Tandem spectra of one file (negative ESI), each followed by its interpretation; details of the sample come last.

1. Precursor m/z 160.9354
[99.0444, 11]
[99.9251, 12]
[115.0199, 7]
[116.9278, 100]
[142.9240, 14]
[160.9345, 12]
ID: Likely inorganic or metal-containing ion. Confidence 0.80. The spectrum may be mixed. Observed at 186 s. CE 35.

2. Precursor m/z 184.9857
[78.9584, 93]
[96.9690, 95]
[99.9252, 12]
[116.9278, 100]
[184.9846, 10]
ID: Likely formula C3H7O7P ([M-H]-, ion C3H6O7P-). Confidence 0.99. Observed at 184 s. CE 35.
Annotated peaks: 78.9584 O3P-; 96.9690 H2O4P-; 184.9846 precursor
Chance of each structure for C3H7O7P [M-H]-: 34% 2-phosphoglyceric acid, O=C(O)C(CO)OP(=O)(O)O; 30% 3-phosphoglyceric acid, O=C(O)C(O)COP(=O)(O)O; 4% phosphono 2,3-dihydroxypropanoate, O=C(OP(=O)(O)O)C(O)CO; 32% none of these

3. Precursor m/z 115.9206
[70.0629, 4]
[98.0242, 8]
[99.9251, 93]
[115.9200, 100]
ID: Likely inorganic or metal-containing ion. This scan alone may not settle the call. Confidence 0.78. Observed at 187 s. CE 35.

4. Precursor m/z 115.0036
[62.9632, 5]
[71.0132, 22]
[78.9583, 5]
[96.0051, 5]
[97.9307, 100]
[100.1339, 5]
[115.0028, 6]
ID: Tentative composition C4H3O4-. May be an in-source fragment. Observed at 186 s. CE 35.

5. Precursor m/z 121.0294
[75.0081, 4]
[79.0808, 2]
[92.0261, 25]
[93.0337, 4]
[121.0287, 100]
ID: Tentatively 4-hydroxybenzaldehyde, O=Cc1ccc(O)cc1 or a related isomer (C7H6O2, [M-H]-). Class: Organooxygen compounds. Confidence 0.64. Observed at 184 s. CE 35.
Annotated peaks: 92.0261 C6H4O-•; 93.0337 C6H5O-; 121.0287 precursor
Chance of each structure for C7H6O2 [M-H]-: 50% 4-hydroxybenzaldehyde, O=Cc1ccc(O)cc1; 18% 3-Hydroxybenzaldehyde, O=Cc1cccc(O)c1; 4% 3-(hydroxymethylidene)cyclopenta-1,4-diene-1-carbaldehyde, O=CC1=CC(=CO)C=C1; 28% none of these

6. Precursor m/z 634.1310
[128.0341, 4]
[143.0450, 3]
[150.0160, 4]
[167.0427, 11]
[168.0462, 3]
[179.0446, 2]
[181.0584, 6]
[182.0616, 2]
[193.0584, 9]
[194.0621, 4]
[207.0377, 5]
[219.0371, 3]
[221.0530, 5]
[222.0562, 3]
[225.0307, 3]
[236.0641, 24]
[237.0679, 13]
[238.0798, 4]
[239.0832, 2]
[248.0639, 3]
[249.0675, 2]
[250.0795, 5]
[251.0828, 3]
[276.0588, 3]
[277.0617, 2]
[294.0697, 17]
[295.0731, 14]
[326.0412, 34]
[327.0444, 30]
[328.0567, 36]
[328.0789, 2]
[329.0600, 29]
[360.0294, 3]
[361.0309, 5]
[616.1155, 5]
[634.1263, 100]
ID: Precursor loses H2O to 616.1155. Formula: undetermined. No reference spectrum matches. Observed at 187 s. CE 35.

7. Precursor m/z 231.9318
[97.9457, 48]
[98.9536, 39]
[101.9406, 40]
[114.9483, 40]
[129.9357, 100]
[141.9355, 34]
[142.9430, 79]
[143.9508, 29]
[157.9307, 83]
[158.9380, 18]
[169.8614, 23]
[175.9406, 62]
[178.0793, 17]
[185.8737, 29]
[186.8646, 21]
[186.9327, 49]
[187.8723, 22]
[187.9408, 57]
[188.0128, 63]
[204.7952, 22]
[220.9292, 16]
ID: Likely inorganic or metal-containing ion. Confidence 0.80. Observed at 186 s. CE 35.

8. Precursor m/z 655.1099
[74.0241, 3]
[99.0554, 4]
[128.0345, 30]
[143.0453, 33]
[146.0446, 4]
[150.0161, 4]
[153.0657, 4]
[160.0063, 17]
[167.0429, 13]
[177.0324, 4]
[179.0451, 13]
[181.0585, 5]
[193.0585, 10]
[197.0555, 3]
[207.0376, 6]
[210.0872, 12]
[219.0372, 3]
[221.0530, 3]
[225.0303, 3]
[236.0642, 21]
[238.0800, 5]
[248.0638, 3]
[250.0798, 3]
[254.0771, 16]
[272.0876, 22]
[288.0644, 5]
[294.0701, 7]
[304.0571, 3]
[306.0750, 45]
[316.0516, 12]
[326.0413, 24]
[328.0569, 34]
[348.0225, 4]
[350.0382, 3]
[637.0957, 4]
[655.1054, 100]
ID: Formula: undetermined. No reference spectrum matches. Observed at 184 s. CE 35.

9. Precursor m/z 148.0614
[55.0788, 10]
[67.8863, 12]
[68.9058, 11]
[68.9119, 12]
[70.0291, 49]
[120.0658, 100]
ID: Tentative composition C5H10NO4-. This scan alone may not settle the call. Confidence 0.84. Observed at 188 s. CE 35.
Annotated peaks: 70.0291 C3H4NO-; 120.0658 C4H10NO3-

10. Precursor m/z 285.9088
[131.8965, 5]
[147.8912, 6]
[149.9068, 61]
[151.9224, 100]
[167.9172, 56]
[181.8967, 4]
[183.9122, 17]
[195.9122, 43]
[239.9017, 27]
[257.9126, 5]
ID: Likely inorganic or metal-containing ion. Confidence 0.80. Observed at 184 s. CE 35.

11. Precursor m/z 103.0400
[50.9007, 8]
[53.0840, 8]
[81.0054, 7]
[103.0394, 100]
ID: The ion is C4H7O3-. This scan alone may not settle the call. Observed at 185 s. CE 35.

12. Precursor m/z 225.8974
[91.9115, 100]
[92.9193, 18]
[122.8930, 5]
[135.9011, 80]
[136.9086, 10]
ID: Likely inorganic or metal-containing ion. Confidence 0.80. Observed at 186 s. CE 35.

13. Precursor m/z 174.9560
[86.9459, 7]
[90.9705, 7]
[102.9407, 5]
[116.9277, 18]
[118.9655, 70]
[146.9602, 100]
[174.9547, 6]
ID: Likely calcium adduct ion: CaC3H3O6-. Confidence 0.89. Observed at 187 s. CE 35.

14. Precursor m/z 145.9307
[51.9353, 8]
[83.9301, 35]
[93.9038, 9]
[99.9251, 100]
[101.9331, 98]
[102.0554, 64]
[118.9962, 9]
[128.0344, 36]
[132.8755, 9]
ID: Likely inorganic or metal-containing ion. Confidence 0.80. Observed at 185 s. CE 35.

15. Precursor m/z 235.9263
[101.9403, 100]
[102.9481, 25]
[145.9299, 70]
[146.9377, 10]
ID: Likely inorganic or metal-containing ion. Confidence 0.80. Observed at 185 s. CE 35.

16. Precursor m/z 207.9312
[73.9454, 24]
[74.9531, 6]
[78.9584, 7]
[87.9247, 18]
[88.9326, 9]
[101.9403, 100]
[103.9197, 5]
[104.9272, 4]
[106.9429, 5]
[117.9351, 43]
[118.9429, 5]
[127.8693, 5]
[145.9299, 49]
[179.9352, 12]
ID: Likely inorganic or metal-containing ion. Confidence 0.80. Observed at 185 s. CE 35.

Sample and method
Source: Homo sapiens
Acquired on: Thermo Fusion Tribrid Orbitrap
Study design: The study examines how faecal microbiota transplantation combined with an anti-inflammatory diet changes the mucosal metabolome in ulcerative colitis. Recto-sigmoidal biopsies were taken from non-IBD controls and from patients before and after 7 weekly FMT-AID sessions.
Clinical group: non-IBD control
Material: colon biopsy
Treatment: none (non-IBD control)
This injection: factor: Control; sample source: Biopsy
Project: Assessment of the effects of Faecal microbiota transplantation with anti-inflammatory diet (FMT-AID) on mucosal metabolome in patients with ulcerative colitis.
